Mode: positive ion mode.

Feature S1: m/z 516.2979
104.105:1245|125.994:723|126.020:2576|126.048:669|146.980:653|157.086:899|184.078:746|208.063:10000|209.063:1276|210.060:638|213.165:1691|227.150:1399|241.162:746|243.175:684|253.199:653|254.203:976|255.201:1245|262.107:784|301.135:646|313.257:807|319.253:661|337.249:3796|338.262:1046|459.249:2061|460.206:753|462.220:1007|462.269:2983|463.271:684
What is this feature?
Mass differences fit 3 H2O to 462.269. Tentatively CC(CCC(=O)NCCS(=O)(=O)O)C1C(O)CC2C3C(O)CC4CC(O)CCC4(C)C3CCC21C (C26H45NO7S, [M+H]+). Class: Steroids and steroid derivatives. Estimated probability 0.55. It comes off at 8.0 min.
Structure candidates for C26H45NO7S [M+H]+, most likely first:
CC(CCC(=O)NCCS(=O)(=O)O)C1C(O)CC2C3C(O)CC4CC(O)CCC4(C)C3CCC21C (0.55)
CC(CCC(=O)NCCS(=O)(=O)O)C1CCC2(O)C3C(O)CC4CC(O)CCC4(C)C3CCC12C (0.07)
CC(CCC(=O)NCCS(=O)(=O)O)C1CCC2C3(O)CCC4CC(O)CCC4(C)C3CC(O)C12C (0.06)
CC(CCC(=O)NCCS(=O)(=O)O)C1CCC2C3C(O)CC4(O)CC(O)CCC4(C)C3CCC12C (0.04)
something else (0.28)

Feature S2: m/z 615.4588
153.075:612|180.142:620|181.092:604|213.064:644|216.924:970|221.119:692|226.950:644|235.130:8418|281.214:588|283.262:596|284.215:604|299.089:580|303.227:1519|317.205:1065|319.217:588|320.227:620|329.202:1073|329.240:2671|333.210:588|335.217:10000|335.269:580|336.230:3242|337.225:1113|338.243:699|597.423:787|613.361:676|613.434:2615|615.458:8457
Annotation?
C36H64NaO6+; most likely C36H64O6 as [M+Na]+. No structure assigned. This scan alone may not settle the call. Estimated probability 0.80. It comes off at 8.2 min.

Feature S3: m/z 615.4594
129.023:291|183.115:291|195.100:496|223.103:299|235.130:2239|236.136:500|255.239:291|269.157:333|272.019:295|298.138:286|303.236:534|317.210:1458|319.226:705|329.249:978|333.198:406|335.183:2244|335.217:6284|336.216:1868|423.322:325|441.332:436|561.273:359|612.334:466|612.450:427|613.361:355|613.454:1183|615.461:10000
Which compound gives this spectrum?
Best ion formula, uncertain: C36H64NaO6+. This scan alone may not settle the call. Estimated probability 0.75. It comes off at 8.2 min.

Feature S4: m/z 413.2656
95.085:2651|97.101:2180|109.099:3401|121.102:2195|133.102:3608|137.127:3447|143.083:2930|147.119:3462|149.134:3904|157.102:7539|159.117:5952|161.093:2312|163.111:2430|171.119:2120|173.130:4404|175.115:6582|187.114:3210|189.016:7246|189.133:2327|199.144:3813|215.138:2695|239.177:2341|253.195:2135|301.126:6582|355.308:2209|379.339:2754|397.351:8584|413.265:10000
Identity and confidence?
Ion formula C24H38NaO4+; adduct and structure open. This scan alone may not settle the call. It comes off at 8.3 min.

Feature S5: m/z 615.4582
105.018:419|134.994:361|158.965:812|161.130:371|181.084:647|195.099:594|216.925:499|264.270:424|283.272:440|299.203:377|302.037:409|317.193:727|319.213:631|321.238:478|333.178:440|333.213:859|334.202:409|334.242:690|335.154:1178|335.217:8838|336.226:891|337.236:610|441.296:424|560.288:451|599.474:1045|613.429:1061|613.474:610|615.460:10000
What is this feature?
Best ion formula, uncertain: C36H64NaO6+. Estimated probability 0.54. It comes off at 8.3 min.

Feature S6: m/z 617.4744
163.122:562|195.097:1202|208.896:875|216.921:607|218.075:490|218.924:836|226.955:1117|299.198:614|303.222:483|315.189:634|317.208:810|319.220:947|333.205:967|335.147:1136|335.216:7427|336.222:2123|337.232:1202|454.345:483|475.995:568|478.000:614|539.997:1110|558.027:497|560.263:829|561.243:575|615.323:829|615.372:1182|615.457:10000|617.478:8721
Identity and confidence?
Ion formula C36H66NaO6+; adduct and structure open. This scan alone may not settle the call. It comes off at 8.4 min.

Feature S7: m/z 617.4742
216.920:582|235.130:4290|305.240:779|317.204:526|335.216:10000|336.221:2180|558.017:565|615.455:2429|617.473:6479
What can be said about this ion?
C36H66NaO6+; most likely C36H66O6 as [M+Na]+. No structure assigned. This scan alone may not settle the call. Estimated probability 0.83. It comes off at 8.5 min.

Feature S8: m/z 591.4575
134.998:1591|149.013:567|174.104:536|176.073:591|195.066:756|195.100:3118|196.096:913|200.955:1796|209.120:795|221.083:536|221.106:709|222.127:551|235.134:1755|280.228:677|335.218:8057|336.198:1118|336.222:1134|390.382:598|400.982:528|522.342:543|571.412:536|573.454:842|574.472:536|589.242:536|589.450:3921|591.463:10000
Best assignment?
Best ion formula, uncertain: C36H63O6+. This scan alone may not settle the call. Estimated probability 0.72. It comes off at 8.5 min.

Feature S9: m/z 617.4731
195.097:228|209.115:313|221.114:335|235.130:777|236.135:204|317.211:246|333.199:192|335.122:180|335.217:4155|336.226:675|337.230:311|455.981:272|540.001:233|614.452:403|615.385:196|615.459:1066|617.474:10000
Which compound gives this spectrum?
C36H66NaO6+; most likely C36H66O6 as [M+Na]+. No structure assigned. This scan alone may not settle the call. Estimated probability 0.83. It comes off at 8.5 min.

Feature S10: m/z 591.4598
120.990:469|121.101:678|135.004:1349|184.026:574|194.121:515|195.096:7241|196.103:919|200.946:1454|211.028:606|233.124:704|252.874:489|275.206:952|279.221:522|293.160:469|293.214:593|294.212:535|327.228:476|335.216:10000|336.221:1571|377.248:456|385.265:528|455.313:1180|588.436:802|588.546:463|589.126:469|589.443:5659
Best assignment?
Best ion formula, uncertain: C36H63O6+. This scan alone may not settle the call. It comes off at 8.5 min.

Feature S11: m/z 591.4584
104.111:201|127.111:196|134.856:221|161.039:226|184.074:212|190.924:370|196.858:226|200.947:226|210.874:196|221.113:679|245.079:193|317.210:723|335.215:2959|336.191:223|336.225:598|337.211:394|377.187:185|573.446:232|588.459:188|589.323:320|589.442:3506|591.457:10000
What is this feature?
Best ion formula, uncertain: C36H63O6+. This scan alone may not settle the call. It comes off at 8.6 min.

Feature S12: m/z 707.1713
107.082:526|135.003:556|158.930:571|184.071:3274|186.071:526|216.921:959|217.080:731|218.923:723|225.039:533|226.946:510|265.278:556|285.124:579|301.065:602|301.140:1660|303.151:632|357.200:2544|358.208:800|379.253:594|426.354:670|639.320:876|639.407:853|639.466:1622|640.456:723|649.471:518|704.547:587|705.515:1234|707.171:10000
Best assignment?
Likely siloxane background ion. This scan alone may not settle the call. Estimated probability 0.92. It comes off at 8.7 min.

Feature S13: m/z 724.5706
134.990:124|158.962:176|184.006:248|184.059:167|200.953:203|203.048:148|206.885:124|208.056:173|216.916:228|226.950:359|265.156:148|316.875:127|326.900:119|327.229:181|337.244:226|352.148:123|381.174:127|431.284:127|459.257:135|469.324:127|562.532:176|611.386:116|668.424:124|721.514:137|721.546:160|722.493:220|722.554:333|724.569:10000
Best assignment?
Ion formula C40H79NNaO8+; adduct and structure open. This ion alone may not settle the call. It comes off at 8.8 min.

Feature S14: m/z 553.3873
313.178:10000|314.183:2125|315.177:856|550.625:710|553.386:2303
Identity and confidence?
Best ion formula, uncertain: C30H58NaO5S+. Estimated probability 0.67. It comes off at 8.9 min.
Structure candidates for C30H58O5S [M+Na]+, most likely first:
Didodecyl 3,3'-sulphinylbispropionate, CCCCCCCCCCCCOC(=O)CC[S+]([O-])CCC(=O)OCCCCCCCCCCCC (0.35)
something else (0.65)

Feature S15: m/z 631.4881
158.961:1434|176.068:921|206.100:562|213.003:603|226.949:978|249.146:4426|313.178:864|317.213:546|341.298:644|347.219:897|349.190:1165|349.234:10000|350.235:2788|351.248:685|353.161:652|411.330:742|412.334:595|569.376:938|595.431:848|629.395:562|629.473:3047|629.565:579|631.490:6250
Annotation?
C37H68NaO6+; most likely C37H68O6 as [M+Na]+. No structure assigned. Class: Glycerolipids. This scan alone may not settle the call. Estimated probability 0.90. It comes off at 8.9 min.

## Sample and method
Source given for the study: animalia
Instrument: maXis
Preparation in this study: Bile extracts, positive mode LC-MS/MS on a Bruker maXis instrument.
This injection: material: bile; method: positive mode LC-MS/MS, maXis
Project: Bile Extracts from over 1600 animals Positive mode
